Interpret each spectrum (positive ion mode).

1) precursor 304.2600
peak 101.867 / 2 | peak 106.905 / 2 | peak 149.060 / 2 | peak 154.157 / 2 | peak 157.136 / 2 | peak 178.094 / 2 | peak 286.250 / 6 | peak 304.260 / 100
Ion formula C18H35NNaO+; adduct and structure open. Another ion of the same compound would help confirm this. Eluted at 1597 s.

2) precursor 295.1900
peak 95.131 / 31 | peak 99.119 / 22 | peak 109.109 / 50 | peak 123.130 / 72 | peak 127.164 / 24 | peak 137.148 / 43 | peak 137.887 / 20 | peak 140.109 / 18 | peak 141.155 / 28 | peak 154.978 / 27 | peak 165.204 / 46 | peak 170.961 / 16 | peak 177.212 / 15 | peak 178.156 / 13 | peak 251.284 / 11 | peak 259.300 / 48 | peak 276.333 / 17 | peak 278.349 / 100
Tentative composition C17H27O4+. A better scan would help confirm this. Eluted at 1569 s.

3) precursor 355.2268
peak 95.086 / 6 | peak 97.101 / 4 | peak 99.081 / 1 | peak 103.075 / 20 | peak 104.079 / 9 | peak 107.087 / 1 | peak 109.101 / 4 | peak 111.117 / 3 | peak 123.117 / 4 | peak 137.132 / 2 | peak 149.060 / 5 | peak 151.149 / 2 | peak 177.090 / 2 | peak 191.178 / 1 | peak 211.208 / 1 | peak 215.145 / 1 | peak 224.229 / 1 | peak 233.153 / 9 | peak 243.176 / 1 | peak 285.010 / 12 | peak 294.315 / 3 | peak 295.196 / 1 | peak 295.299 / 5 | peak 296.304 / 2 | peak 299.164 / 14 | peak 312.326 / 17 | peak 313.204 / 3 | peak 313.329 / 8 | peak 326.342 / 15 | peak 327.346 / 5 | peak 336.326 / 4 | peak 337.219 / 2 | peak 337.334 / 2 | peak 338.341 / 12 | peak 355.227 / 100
C23H31O3+; most likely C23H30O3 as [M+H]+. No structure assigned. Eluted at 1604 s.

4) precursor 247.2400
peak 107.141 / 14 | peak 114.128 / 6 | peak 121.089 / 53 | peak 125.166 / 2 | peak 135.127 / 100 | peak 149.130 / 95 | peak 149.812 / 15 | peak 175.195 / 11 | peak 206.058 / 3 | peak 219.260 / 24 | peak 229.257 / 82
Ion formula C18H31+; adduct and structure open. A better scan would help confirm this. Much of the strong signal is not assigned to this ion. Eluted at 1607 s.

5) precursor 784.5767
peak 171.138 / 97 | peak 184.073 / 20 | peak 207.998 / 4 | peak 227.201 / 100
Likely CCCCCCCCCCCC(=O)OCCOCCOCCOCCOCCOCCOCCOCCOCCOCCOC(=O)CCCCCCC or a close isomer (C40H78O13, [M+NH4]+). Class: Glycerolipids. Eluted at 1585 s.
Structure candidates for C40H78O13 [M+NH4]+, most likely first: CCCCCCCCCCCC(=O)OCCOCCOCCOCCOCCOCCOCCOCCOCCOCCOC(=O)CCCCCCC: 72%; CCCCCCCCCCCC(=O)OCCOCCOCCOCCOCCOCCOCCOCCOCCOCCOC(=O)C(CC)CCCC: 5%; not listed: 23%
Annotated peaks: 227.201 = C14H27O2+; 184.073 = C9H12O4+•; 171.138 = C10H19O2+

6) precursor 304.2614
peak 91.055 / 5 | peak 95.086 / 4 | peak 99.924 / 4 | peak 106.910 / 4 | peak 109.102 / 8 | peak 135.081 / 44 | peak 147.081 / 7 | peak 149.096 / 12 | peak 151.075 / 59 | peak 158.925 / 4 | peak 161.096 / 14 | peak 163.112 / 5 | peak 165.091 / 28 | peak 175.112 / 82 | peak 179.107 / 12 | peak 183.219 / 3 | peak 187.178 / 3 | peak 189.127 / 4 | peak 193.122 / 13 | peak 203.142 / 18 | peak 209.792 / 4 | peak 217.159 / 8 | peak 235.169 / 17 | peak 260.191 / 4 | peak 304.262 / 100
Ion formula C18H35NNaO+; adduct and structure open. Another ion of the same compound would help confirm this. Eluted at 1560 s.

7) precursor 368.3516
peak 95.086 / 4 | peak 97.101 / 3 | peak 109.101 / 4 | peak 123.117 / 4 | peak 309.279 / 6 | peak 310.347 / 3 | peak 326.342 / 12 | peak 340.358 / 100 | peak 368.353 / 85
Tentative composition C23H46NO2+. Eluted at 1591 s.
Annotated peaks: 368.353 = C23H46NO2+ precursor; 340.358 = C22H46NO+ (CO lost); 326.342 = C21H44NO+ (C2H2O lost); 309.279 = C20H37O2+ (C3H9N lost)

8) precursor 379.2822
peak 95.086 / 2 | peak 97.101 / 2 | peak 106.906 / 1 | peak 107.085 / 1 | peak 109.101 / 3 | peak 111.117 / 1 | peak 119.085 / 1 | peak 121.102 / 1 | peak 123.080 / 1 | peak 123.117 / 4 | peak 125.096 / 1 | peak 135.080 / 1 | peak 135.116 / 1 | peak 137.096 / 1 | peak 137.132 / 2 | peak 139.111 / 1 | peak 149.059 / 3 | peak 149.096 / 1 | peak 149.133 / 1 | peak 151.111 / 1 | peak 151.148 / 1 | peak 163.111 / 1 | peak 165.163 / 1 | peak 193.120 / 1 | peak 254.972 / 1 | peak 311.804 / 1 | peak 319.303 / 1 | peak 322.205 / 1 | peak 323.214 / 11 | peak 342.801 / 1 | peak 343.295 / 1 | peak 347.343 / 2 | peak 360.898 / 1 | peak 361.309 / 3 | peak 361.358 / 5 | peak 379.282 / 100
By mass alone: 165.163 C12H21+, 151.148 C11H19+, 149.133 C11H17+, 137.132 C10H17+, 123.117 C9H15+, 121.102 C9H13+, 119.085 C9H11+, 111.117 C8H15+, 109.101 C8H13+, 107.085 C8H11+, 97.101 C7H13+, 95.086 C7H11+. Eluted at 1572 s.

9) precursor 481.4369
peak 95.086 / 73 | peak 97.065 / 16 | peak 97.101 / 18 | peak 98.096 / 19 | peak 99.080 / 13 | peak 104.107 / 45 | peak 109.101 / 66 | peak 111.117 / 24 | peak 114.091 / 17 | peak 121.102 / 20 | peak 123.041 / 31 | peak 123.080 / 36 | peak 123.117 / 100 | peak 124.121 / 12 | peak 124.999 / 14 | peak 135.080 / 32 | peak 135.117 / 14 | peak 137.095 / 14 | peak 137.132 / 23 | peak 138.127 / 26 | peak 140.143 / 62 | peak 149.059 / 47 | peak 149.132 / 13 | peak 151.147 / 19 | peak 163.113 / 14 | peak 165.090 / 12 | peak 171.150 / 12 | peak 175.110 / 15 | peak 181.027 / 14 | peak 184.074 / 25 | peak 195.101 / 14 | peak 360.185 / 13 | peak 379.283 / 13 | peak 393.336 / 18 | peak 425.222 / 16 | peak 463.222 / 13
By mass alone: 163.113 C11H15O+, 149.132 C11H17+, 140.143 C9H18N+, 137.132 C10H17+, 135.117 C10H15+, 123.117 C9H15+, 121.102 C9H13+, 111.117 C8H15+, 109.101 C8H13+, 104.107 C5H14NO+, 98.096 C6H12N+, 97.101 C7H13+, 95.086 C7H11+. Tentative formulas, best first: C29H57N2O3+ (91% of fragment height). Eluted at 1579 s.

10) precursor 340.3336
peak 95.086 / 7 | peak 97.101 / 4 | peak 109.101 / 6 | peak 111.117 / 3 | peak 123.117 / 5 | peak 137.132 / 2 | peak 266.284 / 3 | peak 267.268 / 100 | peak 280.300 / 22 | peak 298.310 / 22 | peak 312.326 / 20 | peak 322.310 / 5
By mass alone: 109.101 C8H13+, 95.086 C7H11+. Tentative formulas, best first: C20H42N3O+ (95% of fragment height). Eluted at 1549 s.

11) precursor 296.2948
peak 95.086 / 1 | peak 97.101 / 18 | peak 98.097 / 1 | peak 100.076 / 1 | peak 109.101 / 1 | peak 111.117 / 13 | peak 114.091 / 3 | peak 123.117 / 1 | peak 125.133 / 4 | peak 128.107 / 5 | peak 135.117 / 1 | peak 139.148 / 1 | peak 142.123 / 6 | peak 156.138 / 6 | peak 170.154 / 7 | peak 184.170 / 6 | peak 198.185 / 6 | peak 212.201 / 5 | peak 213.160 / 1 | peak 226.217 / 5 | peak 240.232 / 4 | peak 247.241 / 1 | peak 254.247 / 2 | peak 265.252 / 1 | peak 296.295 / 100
C19H38NO+; most likely C19H37NO as [M+H]+. No structure assigned. Eluted at 1562 s.
Annotated peaks: 296.295 = C19H38NO+ precursor; 254.247 = C16H32NO+ (C3H6 lost); 247.241 = C18H31+ (CH7NO lost); 240.232 = C15H30NO+ (C4H8 lost); 226.217 = C14H28NO+ (C5H10 lost); 212.201 = C13H26NO+ (C6H12 lost); 198.185 = C12H24NO+ (C7H14 lost); 184.170 = C11H22NO+; 170.154 = C10H20NO+; 156.138 = C9H18NO+; 142.123 = C8H16NO+; 139.148 = C10H19+; 135.117 = C10H15+; 128.107 = C7H14NO+; 125.133 = C9H17+; 114.091 = C6H12NO+; 111.117 = C8H15+; 109.101 = C8H13+; 100.076 = C5H10NO+; 97.101 = C7H13+; 95.086 = C7H11+

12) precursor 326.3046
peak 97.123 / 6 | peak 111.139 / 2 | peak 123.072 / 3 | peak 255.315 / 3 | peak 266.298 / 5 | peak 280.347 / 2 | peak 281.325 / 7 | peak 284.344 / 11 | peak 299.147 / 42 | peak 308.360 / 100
Ion formula C20H40NO2+; adduct and structure open. Much of the strong signal is not assigned to this ion. Eluted at 1591 s.

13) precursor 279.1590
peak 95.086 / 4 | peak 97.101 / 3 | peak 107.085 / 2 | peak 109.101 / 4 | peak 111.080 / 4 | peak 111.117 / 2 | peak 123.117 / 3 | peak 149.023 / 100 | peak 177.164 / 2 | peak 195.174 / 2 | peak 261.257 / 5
[M+H]+ of C16H22O4; a weak lead is Dibutyl phthalate, CCCCOC(=O)c1ccccc1C(=O)OCCCC or something close to it. Class: Benzene and substituted derivatives. Eluted at 1611 s.
Structure candidates for C16H22O4 [M+H]+, most likely first: Dibutyl phthalate, CCCCOC(=O)c1ccccc1C(=O)OCCCC: 50%; Diisobutyl phthalate, CC(C)COC(=O)c1ccccc1C(=O)OCC(C)C: 7%; MEHP, CCCCC(CC)COC(=O)c1ccccc1C(=O)O: 5%; not listed: 38%
Annotated peaks: 149.023 = C8H5O3+; 95.086 = C7H11+

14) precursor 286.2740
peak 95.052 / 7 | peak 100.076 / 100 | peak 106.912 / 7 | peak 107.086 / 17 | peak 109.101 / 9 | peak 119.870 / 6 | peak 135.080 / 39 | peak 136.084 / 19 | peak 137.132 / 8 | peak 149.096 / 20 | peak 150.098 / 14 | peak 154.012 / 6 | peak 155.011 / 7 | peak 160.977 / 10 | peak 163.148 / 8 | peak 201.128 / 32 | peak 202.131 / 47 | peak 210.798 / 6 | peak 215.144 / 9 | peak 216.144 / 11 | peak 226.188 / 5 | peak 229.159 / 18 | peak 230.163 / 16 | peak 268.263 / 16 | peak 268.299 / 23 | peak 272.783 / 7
Ion formula C17H36NO2+; adduct and structure open. A better scan would help confirm this. Eluted at 1589 s.

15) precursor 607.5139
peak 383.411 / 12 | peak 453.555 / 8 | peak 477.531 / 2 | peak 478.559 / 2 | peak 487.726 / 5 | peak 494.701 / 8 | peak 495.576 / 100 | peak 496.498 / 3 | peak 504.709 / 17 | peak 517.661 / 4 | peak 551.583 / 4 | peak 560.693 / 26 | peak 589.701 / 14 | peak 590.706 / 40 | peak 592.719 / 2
Likely inorganic or metal-containing ion. A better scan would help confirm this. Eluted at 1589 s.

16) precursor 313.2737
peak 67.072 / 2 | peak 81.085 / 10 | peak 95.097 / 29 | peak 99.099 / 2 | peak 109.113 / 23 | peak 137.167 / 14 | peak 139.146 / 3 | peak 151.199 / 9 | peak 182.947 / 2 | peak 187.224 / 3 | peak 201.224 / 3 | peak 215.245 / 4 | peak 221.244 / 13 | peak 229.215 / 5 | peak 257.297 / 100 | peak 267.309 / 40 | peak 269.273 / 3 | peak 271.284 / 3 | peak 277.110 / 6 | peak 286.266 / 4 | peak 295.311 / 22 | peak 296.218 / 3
Ion formula C19H37O3+; adduct and structure open. A better scan would help confirm this. Much of the strong signal is not assigned to this ion. Eluted at 1552 s.

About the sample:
Source: Homo sapiens
Mass spectrometer: LTQ Orbitrap Velos
Time: 48 h
Treatment: icMERS-CoV infection
Material: primary human airway epithelial cells
Method: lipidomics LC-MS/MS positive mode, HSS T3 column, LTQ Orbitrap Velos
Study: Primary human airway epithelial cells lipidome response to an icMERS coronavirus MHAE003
